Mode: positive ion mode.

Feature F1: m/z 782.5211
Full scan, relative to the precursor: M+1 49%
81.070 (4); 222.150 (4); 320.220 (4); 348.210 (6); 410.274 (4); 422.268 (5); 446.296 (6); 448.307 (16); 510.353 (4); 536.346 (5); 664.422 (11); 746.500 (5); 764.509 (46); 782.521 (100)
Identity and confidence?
By mass alone: 81.070 C6H9+. No confident formula. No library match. RT 14.1 min. Collision energy 32.

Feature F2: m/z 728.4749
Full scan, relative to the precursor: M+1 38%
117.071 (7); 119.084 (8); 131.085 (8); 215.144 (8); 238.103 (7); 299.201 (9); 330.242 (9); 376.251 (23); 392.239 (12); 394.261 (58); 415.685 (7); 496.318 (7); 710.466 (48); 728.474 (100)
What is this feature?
Neutral losses: H2O to 710.466. By mass alone: 117.071 C9H9+. No confident formula. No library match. RT 14.1 min. Collision energy 32.

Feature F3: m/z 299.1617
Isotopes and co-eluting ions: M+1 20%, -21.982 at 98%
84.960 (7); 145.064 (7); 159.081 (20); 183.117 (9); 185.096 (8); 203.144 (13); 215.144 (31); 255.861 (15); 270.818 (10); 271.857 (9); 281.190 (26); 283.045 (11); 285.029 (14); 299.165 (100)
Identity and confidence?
No confident formula. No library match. RT 14.1 min. Collision energy 32.

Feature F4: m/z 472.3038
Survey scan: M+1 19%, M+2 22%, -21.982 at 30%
72.922 (1); 98.021 (1) "C2H5NNaO2+"; 397.271 (2) "C24H38NaO3+"; 454.292 (5) "C26H41NNaO4+"; 472.304 (100) "C26H43NNaO5+ precursor"
Best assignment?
Tentatively glycodeoxycholic acid, CC(CCC(=O)NCC(=O)O)C1CCC2C3CCC4CC(O)CCC4(C)C3CC(O)C12C (C26H43NO5, [M+Na]+). Likely class: Steroids and steroid derivatives. Confidence 0.54. RT 14.1 min. Collision energy 32.
Structure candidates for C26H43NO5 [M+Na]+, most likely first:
- glycodeoxycholic acid, CC(CCC(=O)NCC(=O)O)C1CCC2C3CCC4CC(O)CCC4(C)C3CC(O)C12C: 54%
- Glycoursodeoxycholic acid, CC(CCC(=O)NCC(=O)O)C1CCC2C3C(O)CC4CC(O)CCC4(C)C3CCC12C: 7%
- Glycohyodeoxycholic acid, CC(CCC(=O)NCC(=O)O)C1CCC2C3CC(O)C4CC(O)CCC4(C)C3CCC12C: 4%
- none of these: 35%

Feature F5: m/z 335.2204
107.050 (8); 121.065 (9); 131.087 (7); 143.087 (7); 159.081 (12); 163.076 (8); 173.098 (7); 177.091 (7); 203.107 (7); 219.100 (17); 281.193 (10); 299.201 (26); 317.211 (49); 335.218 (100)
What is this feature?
Neutral losses: H2O to 317.211. By mass alone: 121.065 C8H9O+. No confident formula. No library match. The spectrum may be mixed. RT 14.1 min. Collision energy 32.

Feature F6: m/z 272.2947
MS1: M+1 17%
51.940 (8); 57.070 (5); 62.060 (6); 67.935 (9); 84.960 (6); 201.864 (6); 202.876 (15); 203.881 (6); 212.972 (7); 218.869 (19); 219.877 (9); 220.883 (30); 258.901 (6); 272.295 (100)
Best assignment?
Best ion formula, uncertain: C17H38NO+. The call may need more than this one scan. RT 14.1 min. Collision energy 32.

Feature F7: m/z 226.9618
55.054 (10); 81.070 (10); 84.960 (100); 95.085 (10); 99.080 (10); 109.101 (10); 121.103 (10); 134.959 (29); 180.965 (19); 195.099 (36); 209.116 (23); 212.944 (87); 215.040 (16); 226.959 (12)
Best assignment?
No confident formula. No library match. The spectrum may be mixed. RT 14.1 min. Collision energy 32.

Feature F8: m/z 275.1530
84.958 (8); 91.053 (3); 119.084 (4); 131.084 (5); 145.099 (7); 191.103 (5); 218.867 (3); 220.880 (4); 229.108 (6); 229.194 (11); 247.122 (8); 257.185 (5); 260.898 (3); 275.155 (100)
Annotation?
Reads as metal adduct ion. This scan alone may not settle the call. Confidence 0.71. The spectrum may be mixed. RT 14.1 min. Collision energy 32.

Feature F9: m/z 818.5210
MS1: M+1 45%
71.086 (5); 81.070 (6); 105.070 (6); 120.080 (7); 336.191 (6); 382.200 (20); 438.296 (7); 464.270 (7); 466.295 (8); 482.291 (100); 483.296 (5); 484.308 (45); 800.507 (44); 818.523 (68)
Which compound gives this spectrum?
By mass alone: 105.070 C8H9+, 81.070 C6H9+, 71.086 C5H11+. No confident formula. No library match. RT 14.1 min. Collision energy 32.

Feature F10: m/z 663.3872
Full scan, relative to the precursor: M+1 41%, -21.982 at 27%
217.084 (3) "C11H14NaO3+"; 245.113 (3); 405.246 (3) "C18H38NaO8+"; 411.282 (2); 433.271 (11) "C27H38NaO3+"; 451.283 (3) "C27H40NaO4+"; 583.371 (2); 601.376 (4) "C35H53O8+"; 619.402 (3); 627.362 (10); 645.377 (14) "C38H54NaO7+"; 663.387 (100) "C38H56NaO8+ precursor"
Annotation?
Best ion formula, uncertain: C38H56NaO8+. Confidence 0.74. RT 14.1 min. Collision energy 32.
Structure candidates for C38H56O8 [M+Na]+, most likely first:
- CC(C)C(C)C1OC1C(C)(O)C1CCC2(O)C3=CC(=O)C4CC(O)C(O)CC4(C)C3CCC12CCc1cc(O)cc(CCCO)c1: 12%
- none of these: 88%

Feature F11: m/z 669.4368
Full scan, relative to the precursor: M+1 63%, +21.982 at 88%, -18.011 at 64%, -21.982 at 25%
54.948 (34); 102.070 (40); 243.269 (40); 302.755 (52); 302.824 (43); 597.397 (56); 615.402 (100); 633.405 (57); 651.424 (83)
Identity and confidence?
Best ion formula, uncertain: C40H61O8+. RT 14.1 min. Collision energy 32.

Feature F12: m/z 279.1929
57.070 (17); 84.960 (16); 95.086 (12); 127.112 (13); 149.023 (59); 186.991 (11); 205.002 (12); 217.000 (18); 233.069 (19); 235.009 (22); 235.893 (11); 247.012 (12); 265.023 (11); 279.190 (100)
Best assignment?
By mass alone: 127.112 C8H15O+, 95.086 C7H11+, 57.070 C4H9+. No confident formula. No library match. The spectrum may be mixed. RT 14.1 min. Collision energy 32.

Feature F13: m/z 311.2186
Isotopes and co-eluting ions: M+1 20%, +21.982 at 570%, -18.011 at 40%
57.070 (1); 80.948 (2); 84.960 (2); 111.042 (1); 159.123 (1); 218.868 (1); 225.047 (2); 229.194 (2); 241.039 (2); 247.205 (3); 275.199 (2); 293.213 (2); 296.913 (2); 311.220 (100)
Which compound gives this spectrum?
Best ion formula, uncertain: C16H32NaO4+. This scan alone may not settle the call. RT 14.1 min. Collision energy 32.

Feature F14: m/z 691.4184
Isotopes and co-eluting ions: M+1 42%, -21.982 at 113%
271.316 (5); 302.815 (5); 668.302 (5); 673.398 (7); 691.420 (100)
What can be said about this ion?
Best ion formula, uncertain: C40H60NaO8+. Another ion of the same compound would help confirm this. RT 14.1 min. Collision energy 32.

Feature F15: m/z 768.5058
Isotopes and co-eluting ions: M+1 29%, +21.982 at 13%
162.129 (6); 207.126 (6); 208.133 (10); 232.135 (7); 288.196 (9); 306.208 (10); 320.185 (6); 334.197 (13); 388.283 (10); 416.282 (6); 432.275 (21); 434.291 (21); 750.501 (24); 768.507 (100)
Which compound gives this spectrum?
No confident formula. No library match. RT 14.1 min. Collision energy 32.

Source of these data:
Sample origin: Homo sapiens
Mass spectrometer: Thermo Q Exactive HF-X Orbitrap
Study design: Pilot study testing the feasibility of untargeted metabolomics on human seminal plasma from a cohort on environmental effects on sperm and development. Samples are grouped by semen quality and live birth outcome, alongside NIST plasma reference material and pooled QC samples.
Material: seminal plasma
Birth outcome: Live birth
Clinical group: low semen quality
This injection: seminal quality: LSQ
Study: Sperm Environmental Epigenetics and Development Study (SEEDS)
